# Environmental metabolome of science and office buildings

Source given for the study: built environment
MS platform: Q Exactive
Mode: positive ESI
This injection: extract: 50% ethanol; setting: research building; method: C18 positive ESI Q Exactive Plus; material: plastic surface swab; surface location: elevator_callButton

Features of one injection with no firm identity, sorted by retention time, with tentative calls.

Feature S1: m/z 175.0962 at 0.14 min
strong (>30%): 87.0440 [C4H7O2+]
medium (5-30%): 59.0495 [C3H7O+] 73.0283 [C3H5O2+] 82.0526 88.0214 88.0393 91.0542 [C7H7+] 105.0700 113.0595 [C6H9O2+] 115.0390 [C5H7O3+] 119.0854 122.0189 130.0320 133.1010 143.0338 147.0438 147.1164 175.0972 [precursor]
Call: Best ion formula, uncertain: C8H15O4+. (p = 0.78)

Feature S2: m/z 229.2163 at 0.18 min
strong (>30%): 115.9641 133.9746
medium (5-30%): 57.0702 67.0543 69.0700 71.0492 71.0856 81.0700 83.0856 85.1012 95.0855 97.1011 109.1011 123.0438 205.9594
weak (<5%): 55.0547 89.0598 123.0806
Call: Likely formula C14H28O2 ([M+H]+, ion C14H29O2+). Some main peaks are unassigned, so the spectrum may be mixed.

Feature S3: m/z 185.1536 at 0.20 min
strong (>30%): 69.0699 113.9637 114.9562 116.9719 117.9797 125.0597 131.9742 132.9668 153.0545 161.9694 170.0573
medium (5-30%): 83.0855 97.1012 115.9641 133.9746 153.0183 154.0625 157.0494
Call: Likely formula C11H20O2 ([M+H]+, ion C11H21O2+). Some main peaks are unassigned, so the spectrum may be mixed.

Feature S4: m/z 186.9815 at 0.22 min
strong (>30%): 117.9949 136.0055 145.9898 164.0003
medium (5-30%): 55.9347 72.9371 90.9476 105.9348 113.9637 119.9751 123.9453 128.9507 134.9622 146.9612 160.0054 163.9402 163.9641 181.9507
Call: Likely inorganic or metal-containing ion. (p = 0.80)

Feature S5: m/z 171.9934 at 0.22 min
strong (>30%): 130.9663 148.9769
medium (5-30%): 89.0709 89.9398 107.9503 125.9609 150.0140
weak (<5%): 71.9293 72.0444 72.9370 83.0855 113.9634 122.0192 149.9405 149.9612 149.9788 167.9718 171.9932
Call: Likely inorganic or metal-containing ion. (p = 0.80)

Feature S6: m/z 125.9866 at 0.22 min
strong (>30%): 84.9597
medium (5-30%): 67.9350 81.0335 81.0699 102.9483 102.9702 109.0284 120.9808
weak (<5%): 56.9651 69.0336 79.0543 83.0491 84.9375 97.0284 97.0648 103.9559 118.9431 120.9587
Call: Likely calcium adduct ion: CaC3H4NO2+. (p = 0.65)

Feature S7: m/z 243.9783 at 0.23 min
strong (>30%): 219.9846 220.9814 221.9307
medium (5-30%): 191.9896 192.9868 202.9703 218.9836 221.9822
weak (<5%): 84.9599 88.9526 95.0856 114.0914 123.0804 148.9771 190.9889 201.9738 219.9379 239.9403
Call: Likely inorganic or metal-containing ion. (p = 0.80)

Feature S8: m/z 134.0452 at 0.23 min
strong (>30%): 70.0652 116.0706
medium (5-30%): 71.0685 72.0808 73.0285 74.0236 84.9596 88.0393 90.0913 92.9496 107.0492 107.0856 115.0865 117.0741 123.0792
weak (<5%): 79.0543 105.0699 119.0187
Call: Composition C4H8NO4+; not identified further.
